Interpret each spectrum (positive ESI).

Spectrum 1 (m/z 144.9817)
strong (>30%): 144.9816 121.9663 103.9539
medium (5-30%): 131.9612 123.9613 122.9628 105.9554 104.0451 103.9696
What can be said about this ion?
Reads as inorganic or metal-containing ion. Estimated probability 0.80. Retention time: 554 s.

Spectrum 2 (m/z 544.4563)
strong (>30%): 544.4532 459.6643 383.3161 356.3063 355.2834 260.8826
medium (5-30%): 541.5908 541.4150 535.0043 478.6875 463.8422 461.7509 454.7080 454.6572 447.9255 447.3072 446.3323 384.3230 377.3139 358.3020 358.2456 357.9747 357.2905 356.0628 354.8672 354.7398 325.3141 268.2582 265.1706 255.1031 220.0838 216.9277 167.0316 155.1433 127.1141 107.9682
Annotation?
Ion formula probably C31H62NO6+. Retention time: 518 s.

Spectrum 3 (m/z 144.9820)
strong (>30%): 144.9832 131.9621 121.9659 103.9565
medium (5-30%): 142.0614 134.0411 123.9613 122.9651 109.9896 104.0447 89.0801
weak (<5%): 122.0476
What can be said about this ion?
Reads as inorganic or metal-containing ion. Estimated probability 0.80. Retention time: 545 s.

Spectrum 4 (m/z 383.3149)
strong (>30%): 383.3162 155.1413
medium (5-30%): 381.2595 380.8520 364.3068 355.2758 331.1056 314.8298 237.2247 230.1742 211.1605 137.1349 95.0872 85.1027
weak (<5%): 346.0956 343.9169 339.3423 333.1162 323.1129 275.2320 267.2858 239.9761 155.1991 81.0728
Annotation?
Ion formula C23H43O4+; adduct and structure open. Possibly formed in the source. Retention time: 526 s.

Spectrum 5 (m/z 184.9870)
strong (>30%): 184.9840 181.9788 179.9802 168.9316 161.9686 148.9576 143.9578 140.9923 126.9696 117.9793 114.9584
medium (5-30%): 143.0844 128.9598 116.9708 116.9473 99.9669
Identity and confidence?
Reads as inorganic or metal-containing ion. Estimated probability 0.80. Retention time: 537 s.

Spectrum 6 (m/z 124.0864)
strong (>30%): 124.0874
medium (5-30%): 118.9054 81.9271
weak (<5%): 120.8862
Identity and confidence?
Ion formula C6H10N3+; adduct and structure open. A better scan would help confirm this. Retention time: 532 s.

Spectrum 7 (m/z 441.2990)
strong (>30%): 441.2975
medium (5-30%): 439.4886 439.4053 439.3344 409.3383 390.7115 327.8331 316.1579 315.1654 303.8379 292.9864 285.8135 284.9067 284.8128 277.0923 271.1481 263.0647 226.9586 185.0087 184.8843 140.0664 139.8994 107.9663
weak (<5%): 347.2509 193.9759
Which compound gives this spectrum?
Ion formula probably C26H42NaO4+. This ion alone may not settle the call. Much of the strong signal is not assigned to this ion. Retention time: 547 s.

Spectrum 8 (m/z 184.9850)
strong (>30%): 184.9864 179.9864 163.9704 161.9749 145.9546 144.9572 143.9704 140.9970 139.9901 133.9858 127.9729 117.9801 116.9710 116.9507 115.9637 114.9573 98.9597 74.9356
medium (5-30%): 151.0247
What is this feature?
Reads as inorganic or metal-containing ion. A better scan would help confirm this. Estimated probability 0.77. Retention time: 542 s.

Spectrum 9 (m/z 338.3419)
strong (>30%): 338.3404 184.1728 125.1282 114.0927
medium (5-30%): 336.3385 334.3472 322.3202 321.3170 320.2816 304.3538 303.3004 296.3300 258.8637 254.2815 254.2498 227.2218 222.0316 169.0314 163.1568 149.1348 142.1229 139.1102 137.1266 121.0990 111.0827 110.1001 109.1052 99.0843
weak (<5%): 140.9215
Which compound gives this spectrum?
Ion formula probably C22H44NO+. Retention time: 525 s.

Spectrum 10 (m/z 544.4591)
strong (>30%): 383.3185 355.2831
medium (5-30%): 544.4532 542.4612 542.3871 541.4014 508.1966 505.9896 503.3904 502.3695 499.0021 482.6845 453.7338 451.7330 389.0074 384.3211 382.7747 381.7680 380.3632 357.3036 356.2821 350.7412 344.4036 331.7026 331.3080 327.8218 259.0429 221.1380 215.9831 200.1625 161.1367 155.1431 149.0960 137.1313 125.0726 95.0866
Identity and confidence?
C31H62NO6+; most likely C31H58O6 as [M+NH4]+. No structure assigned. Estimated probability 0.92. Retention time: 519 s.
Peaks: 95.0866: C7H11+; 137.1313: C10H17+; 149.0960: C10H13O+; 155.1431: C10H19O+; 355.2831: C21H39O4+ loss of C10H23NO2; 356.2821: C20H38NO4+ loss of C11H24O2; 383.3185: C23H43O4+ loss of C8H19NO2; 544.4532: precursor

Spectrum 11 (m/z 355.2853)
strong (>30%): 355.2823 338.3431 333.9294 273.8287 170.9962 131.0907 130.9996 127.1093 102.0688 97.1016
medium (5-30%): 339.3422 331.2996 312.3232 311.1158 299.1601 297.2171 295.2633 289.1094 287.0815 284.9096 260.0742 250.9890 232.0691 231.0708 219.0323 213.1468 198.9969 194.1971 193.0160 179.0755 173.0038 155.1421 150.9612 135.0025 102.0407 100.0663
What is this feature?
Ion formula probably C21H39O4+. Possibly formed in the source. Much of the strong signal is not assigned to this ion. Retention time: 519 s.

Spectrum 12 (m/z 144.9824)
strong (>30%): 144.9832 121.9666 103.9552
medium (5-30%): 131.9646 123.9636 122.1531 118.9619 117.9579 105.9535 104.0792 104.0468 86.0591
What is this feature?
Probably not a sample metabolite as such: iron adduct ion, FeC3H7NO2+. A better scan would help confirm this. Estimated probability 0.92. Retention time: 550 s.

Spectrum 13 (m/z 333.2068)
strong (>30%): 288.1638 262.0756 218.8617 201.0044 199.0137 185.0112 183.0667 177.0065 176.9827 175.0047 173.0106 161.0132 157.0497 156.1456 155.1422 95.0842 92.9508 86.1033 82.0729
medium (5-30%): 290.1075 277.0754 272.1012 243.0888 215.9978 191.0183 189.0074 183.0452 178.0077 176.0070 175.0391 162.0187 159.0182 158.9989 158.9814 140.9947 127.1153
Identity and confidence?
Ion formula probably C20H29O4+. Much of the strong signal is not assigned to this ion. Retention time: 527 s.

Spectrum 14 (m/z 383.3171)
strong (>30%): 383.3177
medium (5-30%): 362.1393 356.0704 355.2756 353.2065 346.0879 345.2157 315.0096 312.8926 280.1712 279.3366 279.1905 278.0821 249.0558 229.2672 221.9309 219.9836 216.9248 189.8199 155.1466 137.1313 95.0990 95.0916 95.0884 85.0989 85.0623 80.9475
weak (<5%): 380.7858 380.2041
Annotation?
Ion formula C23H43O4+; adduct and structure open. Possibly formed in the source. Much of the strong signal is not assigned to this ion. Retention time: 525 s.

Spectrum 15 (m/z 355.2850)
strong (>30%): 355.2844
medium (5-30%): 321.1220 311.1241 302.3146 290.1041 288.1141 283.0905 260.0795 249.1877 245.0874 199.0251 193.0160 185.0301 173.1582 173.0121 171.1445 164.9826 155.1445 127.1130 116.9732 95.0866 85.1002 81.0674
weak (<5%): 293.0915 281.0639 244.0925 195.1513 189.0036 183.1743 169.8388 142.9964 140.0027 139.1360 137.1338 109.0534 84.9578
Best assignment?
Ion formula probably C21H39O4+. Possibly formed in the source. Retention time: 531 s.

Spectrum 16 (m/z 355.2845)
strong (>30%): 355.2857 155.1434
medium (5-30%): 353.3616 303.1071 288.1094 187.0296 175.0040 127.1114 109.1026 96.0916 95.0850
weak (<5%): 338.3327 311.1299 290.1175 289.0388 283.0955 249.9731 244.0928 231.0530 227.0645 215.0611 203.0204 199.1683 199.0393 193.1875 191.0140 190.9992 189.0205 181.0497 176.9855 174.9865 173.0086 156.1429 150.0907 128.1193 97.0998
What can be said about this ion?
Ion formula probably C21H39O4+. Possibly formed in the source. Retention time: 529 s.

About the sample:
Study organism: Homo sapiens
Instrument: maXis
Preparation in this study: Products extracted in 50:50 ethanol/water, dried, resuspended with internal standards (fluconazole, amitriptyline); UPLC C18 column, maXis Q-TOF, positive ESI, data-dependent MS/MS, m/z 80-2000.
This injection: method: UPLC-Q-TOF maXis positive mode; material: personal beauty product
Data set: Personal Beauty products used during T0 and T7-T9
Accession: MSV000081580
